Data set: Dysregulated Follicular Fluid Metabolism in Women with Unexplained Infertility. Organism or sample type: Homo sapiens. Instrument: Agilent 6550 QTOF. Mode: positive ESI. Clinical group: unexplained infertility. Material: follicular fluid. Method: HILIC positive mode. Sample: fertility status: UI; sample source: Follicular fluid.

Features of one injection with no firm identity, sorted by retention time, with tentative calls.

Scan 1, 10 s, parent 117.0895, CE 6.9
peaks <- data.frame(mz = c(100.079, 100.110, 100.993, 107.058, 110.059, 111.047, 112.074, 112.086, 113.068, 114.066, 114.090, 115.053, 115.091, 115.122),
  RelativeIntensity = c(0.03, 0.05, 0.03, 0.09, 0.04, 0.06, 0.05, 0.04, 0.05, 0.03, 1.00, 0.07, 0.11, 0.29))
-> Formula: undetermined. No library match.

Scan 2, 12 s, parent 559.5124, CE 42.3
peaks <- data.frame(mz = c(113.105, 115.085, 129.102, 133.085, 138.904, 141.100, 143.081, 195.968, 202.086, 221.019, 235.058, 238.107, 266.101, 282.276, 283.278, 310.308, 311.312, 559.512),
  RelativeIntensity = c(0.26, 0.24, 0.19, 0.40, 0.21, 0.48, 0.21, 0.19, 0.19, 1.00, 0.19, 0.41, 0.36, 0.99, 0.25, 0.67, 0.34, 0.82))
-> Composition C34H68N2NaO2+; not identified further. Another ion of the same compound would help confirm this.

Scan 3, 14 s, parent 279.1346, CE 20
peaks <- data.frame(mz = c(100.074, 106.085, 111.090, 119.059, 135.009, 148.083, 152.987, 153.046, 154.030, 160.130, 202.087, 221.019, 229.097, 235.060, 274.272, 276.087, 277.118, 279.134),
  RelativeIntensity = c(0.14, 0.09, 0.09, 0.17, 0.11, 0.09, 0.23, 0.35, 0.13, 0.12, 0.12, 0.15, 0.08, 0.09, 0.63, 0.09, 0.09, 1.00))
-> Small ions: 119.059 C7H7N2+, 106.085 C4H12NO2+. Formula: undetermined. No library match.

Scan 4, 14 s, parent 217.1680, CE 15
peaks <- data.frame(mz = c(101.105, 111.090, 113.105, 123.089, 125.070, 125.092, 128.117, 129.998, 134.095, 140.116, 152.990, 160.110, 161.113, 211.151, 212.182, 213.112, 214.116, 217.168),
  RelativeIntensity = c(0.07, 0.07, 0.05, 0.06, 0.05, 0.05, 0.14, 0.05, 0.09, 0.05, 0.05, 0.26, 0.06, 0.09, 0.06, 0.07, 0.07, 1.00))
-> Small ions: 160.110 C11H14N+, 134.095 C9H12N+. Formula: undetermined. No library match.

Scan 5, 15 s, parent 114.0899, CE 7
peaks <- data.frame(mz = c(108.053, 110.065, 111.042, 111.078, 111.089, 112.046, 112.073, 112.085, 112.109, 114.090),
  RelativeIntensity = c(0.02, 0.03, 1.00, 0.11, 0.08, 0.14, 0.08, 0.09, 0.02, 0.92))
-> Tentative composition C6H12NO+. May be an in-source fragment.

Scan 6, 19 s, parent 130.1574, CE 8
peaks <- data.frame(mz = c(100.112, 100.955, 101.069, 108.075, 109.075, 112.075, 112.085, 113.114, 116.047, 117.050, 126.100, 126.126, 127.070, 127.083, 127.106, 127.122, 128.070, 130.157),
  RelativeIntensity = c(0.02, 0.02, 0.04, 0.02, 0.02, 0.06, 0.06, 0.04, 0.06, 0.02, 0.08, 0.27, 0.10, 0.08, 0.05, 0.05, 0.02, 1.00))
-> Small ions: 100.112 C6H14N+. Formula: undetermined. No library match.

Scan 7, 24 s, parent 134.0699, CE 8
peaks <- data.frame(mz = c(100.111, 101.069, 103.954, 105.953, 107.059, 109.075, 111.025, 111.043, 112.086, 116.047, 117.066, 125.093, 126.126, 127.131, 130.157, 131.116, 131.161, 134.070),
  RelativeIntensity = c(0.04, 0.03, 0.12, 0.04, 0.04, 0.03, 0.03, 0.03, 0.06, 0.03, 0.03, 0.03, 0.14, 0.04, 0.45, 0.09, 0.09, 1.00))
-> Small ions: 107.059 C6H7N2+. Formula: undetermined. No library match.

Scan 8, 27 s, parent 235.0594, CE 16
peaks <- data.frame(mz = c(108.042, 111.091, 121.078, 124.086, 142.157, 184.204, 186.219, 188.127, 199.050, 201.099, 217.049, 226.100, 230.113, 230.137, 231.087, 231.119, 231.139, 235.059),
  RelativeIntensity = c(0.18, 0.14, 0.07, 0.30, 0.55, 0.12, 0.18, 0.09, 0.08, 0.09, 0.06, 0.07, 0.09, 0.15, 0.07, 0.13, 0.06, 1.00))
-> Mass differences fit H2O to 217.049. Formula: undetermined. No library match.

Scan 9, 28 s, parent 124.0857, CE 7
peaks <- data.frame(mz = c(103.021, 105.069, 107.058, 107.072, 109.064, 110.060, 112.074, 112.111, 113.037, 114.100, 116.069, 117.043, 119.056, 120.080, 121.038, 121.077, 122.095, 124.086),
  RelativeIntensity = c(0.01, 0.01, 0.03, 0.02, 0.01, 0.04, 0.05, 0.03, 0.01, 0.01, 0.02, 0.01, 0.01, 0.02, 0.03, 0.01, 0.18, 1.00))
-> Tentative composition C6H10N3+. Another ion of the same compound would help confirm this.

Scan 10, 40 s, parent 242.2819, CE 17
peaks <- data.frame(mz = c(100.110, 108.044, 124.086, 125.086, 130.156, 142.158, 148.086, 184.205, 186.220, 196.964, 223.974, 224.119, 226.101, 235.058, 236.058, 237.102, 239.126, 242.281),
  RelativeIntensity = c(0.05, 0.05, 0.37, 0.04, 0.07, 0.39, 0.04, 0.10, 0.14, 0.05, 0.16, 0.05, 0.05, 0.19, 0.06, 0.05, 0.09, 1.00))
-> Tentative composition C16H36N+.

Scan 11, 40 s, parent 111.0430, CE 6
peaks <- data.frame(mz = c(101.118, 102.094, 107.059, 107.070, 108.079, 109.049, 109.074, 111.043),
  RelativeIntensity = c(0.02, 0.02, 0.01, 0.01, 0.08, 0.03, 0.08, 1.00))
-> Formula: undetermined. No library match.

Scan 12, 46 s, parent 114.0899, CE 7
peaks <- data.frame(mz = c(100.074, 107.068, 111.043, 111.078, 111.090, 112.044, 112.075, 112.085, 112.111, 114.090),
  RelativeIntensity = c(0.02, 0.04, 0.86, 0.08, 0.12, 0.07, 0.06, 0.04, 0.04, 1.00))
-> Tentative composition C6H12NO+. May be an in-source fragment.

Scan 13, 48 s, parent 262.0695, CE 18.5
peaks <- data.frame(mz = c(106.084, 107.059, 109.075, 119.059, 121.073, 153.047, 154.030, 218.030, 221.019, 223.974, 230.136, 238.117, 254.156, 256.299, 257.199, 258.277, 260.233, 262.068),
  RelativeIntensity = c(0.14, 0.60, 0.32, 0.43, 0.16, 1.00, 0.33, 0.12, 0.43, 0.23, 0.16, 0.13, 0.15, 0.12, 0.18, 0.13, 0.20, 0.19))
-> Small ions: 119.059 C7H7N2+, 109.075 C6H9N2+, 107.059 C6H7N2+. Formula: undetermined. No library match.

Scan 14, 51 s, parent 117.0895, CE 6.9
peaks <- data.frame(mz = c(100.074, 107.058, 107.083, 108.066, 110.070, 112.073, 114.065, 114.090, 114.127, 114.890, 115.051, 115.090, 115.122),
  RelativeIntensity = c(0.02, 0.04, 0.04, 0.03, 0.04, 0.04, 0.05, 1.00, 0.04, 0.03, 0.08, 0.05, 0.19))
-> Formula: undetermined. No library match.

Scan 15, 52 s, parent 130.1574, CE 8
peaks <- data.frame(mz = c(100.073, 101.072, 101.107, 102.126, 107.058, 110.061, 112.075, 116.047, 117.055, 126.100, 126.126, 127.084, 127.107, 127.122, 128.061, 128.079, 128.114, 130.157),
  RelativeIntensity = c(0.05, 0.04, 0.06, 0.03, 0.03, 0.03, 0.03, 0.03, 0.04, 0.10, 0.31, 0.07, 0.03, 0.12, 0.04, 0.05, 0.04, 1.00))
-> Mass differences fit C2H4 to 102.126. Small ions: 102.126 C6H16N+. Formula: undetermined. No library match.

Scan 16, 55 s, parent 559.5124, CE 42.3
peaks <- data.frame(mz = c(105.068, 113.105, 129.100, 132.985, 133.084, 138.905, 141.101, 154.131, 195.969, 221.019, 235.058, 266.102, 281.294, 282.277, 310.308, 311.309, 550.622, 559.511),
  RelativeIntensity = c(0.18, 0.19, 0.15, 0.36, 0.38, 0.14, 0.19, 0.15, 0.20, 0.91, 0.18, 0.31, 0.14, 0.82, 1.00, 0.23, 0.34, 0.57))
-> Composition C34H68N2NaO2+; not identified further. Another ion of the same compound would help confirm this.

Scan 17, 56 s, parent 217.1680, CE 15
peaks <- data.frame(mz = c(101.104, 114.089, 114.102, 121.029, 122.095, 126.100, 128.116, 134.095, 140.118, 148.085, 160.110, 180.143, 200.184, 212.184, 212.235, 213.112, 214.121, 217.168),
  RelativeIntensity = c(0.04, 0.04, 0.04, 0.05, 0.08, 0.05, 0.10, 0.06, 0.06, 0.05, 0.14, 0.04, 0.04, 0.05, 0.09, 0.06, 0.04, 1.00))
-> Tentative composition C14H21N2+. Another ion of the same compound would help confirm this.

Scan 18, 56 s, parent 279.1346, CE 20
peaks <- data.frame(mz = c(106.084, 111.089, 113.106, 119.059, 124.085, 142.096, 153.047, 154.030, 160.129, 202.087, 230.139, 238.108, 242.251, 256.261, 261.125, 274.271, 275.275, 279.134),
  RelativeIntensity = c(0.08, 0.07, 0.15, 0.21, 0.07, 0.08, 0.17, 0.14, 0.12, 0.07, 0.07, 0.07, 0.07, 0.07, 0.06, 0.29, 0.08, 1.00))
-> Small ions: 124.085 C6H10N3+, 119.059 C7H7N2+, 113.106 C6H13N2+, 106.084 C4H12NO2+. Formula: undetermined. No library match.

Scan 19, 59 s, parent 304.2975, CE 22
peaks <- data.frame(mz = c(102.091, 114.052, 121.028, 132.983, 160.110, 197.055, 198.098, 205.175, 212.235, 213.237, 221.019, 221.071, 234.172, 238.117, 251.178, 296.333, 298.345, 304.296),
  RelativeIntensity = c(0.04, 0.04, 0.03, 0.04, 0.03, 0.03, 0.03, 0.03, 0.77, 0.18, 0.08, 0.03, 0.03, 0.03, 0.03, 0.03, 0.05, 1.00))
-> Tentatively Benzododecinium, CCCCCCCCCCCC[N+](C)(C)Cc1ccccc1 or a related isomer (C21H38N, [M]+). Class: Benzene and substituted derivatives. Confidence 0.57.
Candidates for C21H38N [M]+, with the chance of each: Benzododecinium, CCCCCCCCCCCC[N+](C)(C)Cc1ccccc1, p=0.57; benzyl-decyl-diethylazanium, CCCCCCCCCC[N+](CC)(CC)Cc1ccccc1, p=0.03; other, p=0.40
Peaks: 212.235: C14H30N+ (loss of C7H8); 304.296: precursor

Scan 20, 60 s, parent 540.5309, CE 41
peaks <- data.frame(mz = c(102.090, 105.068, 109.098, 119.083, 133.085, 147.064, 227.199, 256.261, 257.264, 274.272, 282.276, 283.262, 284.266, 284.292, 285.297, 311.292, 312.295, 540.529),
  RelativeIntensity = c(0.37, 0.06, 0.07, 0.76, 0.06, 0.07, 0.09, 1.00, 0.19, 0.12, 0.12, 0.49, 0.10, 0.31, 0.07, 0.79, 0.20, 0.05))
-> Tentative composition C34H70NO3+. Confidence 0.77.
Peaks: 102.090: C5H12NO+; 105.068: C8H9+; 227.199: C14H27O2+; 256.261: C16H34NO+; 274.272: C16H36NO2+; 282.276: C18H36NO+; 283.262: C18H35O2+; 284.292: C18H38NO+; 311.292: C20H39O2+; 540.529: precursor

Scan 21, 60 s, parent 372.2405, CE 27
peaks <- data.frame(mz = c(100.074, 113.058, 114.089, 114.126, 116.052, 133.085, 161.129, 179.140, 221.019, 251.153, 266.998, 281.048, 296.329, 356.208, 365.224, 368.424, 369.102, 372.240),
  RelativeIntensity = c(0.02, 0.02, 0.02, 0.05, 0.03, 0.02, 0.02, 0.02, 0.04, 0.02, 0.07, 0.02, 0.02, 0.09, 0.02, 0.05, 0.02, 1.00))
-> Composition C25H30N3+; not identified further. This scan alone may not settle the call.

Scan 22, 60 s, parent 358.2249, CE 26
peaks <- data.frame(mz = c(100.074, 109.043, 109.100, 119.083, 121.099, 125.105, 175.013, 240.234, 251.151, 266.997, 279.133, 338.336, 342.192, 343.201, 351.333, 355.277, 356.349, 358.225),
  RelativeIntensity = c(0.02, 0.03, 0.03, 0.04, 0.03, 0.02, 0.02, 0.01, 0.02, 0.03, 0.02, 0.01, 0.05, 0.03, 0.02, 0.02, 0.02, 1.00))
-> Tentatively CNc1ccc(C(=C2C=CC(=[N+](C)C)C=C2)c2ccc(N(C)C)cc2)cc1 (C24H28N3, [M]+).

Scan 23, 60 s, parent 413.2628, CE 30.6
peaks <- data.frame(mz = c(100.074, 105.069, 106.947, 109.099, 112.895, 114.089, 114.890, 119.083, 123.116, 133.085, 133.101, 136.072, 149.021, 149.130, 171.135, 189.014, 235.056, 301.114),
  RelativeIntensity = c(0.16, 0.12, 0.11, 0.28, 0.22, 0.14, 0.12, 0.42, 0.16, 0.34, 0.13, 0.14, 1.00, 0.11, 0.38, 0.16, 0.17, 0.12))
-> Tentative composition C24H38NaO4+. This spectrum alone may not be enough to confirm it.

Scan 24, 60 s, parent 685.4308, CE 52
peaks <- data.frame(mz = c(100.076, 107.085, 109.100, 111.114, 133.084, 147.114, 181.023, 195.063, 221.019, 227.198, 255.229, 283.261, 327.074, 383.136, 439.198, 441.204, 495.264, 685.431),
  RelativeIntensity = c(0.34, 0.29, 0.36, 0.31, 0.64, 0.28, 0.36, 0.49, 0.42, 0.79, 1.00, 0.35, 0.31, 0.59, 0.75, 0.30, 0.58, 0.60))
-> Composition C42H63NaO4P+; not identified further. Another ion of the same compound would help confirm this.

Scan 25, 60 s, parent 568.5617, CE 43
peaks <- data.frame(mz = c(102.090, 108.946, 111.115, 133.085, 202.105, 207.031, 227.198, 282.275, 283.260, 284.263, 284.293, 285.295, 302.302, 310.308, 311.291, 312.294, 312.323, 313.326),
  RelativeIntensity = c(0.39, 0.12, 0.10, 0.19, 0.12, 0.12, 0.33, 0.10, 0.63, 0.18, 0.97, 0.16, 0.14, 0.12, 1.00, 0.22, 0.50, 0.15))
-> Tentative composition C36H74NO3+. This scan alone may not settle the call. Confidence 0.84.
Peaks: 102.090: C5H12NO+; 227.198: C14H27O2+; 282.275: C18H36NO+; 283.260: C18H35O2+; 284.293: C18H38NO+; 302.302: C18H40NO2+; 310.308: C20H40NO+; 311.291: C20H39O2+; 312.323: C20H42NO+
